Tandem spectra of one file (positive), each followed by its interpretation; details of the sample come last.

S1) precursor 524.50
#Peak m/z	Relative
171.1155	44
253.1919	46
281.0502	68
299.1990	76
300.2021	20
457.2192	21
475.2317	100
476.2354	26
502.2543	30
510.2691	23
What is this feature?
Likely siloxane background ion. A better scan would help confirm this. Confidence 0.93. RT 12.1 min.

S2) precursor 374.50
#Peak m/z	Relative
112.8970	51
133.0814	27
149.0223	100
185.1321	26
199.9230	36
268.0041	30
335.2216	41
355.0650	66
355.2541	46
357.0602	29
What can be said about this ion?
Likely siloxane background ion. A better scan would help confirm this. Confidence 0.93. RT 12.2 min.

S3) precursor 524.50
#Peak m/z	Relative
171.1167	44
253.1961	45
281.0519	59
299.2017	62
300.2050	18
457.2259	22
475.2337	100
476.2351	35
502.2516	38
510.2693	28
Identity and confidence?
Likely siloxane background ion. A better scan would help confirm this. Confidence 0.93. RT 12.2 min.

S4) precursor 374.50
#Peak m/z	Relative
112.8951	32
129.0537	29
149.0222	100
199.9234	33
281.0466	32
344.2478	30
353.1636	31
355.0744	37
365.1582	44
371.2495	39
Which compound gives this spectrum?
Likely siloxane background ion. A better scan would help confirm this. Confidence 0.93. RT 12.2 min.

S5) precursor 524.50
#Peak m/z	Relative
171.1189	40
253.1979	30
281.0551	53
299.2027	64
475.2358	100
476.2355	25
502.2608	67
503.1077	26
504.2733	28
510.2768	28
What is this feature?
Likely siloxane background ion. A better scan would help confirm this. Confidence 0.93. RT 12.2 min.

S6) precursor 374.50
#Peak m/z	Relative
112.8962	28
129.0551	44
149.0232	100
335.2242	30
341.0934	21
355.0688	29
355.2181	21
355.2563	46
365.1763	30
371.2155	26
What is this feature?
Likely siloxane background ion. A better scan would help confirm this. Confidence 0.93. RT 12.2 min.

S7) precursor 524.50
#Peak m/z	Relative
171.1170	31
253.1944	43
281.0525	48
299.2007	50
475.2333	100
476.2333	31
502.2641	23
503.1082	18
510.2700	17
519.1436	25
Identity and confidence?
Likely siloxane background ion. A better scan would help confirm this. Confidence 0.93. RT 12.2 min.

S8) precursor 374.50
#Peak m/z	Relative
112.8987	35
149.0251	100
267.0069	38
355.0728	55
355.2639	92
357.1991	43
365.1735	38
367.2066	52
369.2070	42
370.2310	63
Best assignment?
Likely siloxane background ion. A better scan would help confirm this. Confidence 0.93. RT 12.2 min.

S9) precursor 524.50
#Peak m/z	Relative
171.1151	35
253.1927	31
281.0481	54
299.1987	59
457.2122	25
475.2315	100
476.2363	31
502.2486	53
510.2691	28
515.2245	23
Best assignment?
Likely siloxane background ion. A better scan would help confirm this. Confidence 0.93. RT 12.2 min.

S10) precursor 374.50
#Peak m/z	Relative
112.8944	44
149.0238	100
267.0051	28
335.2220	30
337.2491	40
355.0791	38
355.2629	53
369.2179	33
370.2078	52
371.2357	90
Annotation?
Likely siloxane background ion. A better scan would help confirm this. Confidence 0.93. RT 12.2 min.

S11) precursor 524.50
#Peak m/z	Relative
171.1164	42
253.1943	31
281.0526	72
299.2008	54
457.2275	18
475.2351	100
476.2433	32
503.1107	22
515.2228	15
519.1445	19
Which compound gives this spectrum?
Likely siloxane background ion. A better scan would help confirm this. Confidence 0.93. RT 12.2 min.

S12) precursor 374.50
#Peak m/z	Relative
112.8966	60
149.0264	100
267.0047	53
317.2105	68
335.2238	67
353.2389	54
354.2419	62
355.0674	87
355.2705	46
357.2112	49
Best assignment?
Likely siloxane background ion. A better scan would help confirm this. Confidence 0.93. RT 12.2 min.

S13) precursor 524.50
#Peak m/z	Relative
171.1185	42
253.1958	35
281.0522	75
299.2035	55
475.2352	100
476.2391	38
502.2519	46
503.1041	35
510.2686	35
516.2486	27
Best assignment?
Likely siloxane background ion. A better scan would help confirm this. Confidence 0.93. RT 12.2 min.

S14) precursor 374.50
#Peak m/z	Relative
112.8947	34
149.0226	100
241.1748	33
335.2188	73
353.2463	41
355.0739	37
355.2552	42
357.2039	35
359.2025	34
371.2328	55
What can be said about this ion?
Likely siloxane background ion. A better scan would help confirm this. Confidence 0.93. RT 12.2 min.

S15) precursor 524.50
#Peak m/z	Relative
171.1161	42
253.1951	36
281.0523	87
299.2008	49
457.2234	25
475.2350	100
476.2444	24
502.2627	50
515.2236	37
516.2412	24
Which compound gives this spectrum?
Likely siloxane background ion. A better scan would help confirm this. Confidence 0.93. RT 12.2 min.

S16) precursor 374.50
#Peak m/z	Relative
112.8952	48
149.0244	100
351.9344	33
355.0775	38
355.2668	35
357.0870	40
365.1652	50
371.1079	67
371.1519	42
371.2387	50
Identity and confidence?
Likely siloxane background ion. A better scan would help confirm this. Confidence 0.93. RT 12.2 min.

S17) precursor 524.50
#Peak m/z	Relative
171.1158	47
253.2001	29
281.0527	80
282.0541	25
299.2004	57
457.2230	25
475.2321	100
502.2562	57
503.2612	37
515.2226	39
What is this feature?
Likely siloxane background ion. A better scan would help confirm this. Confidence 0.93. RT 12.2 min.

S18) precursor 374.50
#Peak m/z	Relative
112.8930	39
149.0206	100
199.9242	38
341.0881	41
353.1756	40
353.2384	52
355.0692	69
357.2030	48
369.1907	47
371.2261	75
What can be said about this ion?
Likely siloxane background ion. A better scan would help confirm this. Confidence 0.93. RT 12.3 min.

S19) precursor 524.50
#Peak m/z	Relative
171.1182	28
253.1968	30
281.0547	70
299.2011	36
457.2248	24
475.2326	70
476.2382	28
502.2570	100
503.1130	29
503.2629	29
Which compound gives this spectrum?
Likely siloxane background ion. A better scan would help confirm this. Confidence 0.93. RT 12.3 min.

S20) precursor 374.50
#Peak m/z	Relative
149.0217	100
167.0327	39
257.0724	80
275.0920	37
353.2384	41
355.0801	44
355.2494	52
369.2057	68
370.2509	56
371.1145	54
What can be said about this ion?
Likely siloxane background ion. A better scan would help confirm this. Confidence 0.93. RT 12.3 min.

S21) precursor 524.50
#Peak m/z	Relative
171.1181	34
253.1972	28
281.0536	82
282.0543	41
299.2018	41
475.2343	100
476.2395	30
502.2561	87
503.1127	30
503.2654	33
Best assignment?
Likely siloxane background ion. A better scan would help confirm this. Confidence 0.93. RT 12.3 min.

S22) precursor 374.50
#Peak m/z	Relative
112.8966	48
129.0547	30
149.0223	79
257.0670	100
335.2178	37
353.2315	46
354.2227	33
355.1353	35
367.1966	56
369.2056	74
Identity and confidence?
Likely siloxane background ion. A better scan would help confirm this. Confidence 0.93. RT 12.3 min.

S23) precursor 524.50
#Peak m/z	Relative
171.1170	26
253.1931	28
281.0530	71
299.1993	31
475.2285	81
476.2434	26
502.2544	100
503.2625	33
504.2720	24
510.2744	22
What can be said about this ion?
Likely siloxane background ion. A better scan would help confirm this. Confidence 0.93. RT 12.3 min.

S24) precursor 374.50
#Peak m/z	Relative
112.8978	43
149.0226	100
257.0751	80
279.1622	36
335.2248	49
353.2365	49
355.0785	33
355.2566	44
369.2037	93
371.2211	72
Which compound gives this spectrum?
Likely siloxane background ion. A better scan would help confirm this. Confidence 0.93. RT 12.3 min.

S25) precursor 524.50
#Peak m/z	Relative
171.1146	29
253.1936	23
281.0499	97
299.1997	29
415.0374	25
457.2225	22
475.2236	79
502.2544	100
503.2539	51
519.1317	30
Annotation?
Likely siloxane background ion. A better scan would help confirm this. Confidence 0.93. RT 12.3 min.

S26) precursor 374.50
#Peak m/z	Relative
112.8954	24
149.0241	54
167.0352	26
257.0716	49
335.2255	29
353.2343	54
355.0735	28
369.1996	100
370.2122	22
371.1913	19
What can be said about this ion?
Likely siloxane background ion. A better scan would help confirm this. Confidence 0.93. RT 12.3 min.

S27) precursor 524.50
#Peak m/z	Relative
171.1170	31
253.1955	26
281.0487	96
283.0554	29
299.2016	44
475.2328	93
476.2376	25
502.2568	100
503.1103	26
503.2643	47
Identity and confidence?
Likely siloxane background ion. A better scan would help confirm this. Confidence 0.93. RT 12.3 min.

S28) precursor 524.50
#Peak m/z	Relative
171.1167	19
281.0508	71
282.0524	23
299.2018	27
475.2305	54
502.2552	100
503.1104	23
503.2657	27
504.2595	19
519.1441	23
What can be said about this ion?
Likely siloxane background ion. A better scan would help confirm this. Confidence 0.93. RT 12.3 min.

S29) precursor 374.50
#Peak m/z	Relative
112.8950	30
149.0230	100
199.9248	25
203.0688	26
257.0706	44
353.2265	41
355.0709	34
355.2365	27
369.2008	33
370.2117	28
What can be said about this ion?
Likely siloxane background ion. A better scan would help confirm this. Confidence 0.93. RT 12.3 min.

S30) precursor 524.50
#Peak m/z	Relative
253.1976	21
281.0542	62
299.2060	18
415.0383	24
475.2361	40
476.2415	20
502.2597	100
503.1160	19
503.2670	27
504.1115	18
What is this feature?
Likely siloxane background ion. A better scan would help confirm this. Confidence 0.93. RT 12.3 min.

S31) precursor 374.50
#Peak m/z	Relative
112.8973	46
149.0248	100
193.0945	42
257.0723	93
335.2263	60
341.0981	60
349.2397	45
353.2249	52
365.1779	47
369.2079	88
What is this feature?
Likely siloxane background ion. A better scan would help confirm this. Confidence 0.93. RT 12.3 min.

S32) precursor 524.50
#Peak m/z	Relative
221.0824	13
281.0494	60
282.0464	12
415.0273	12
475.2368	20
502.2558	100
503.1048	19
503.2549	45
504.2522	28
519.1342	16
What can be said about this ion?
Likely siloxane background ion. A better scan would help confirm this. Confidence 0.93. RT 12.3 min.

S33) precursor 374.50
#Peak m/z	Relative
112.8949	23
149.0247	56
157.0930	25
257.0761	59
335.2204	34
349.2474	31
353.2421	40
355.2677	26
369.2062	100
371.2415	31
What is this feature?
Likely siloxane background ion. A better scan would help confirm this. Confidence 0.93. RT 12.3 min.

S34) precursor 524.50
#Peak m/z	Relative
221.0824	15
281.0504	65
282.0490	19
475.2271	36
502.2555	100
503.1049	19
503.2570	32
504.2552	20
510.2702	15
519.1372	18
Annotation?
Likely siloxane background ion. A better scan would help confirm this. Confidence 0.93. RT 12.3 min.

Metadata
Organism or sample type: Homo sapiens
MS platform: TripleTOF 5600+
Run details: clinical group: NASH without carcinoma; material: serum; method: SWATH positive mode
Dataset: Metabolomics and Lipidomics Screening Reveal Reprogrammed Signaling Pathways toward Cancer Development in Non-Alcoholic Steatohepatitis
Keywords: NASH, HCC, Cancer, Metabolomics
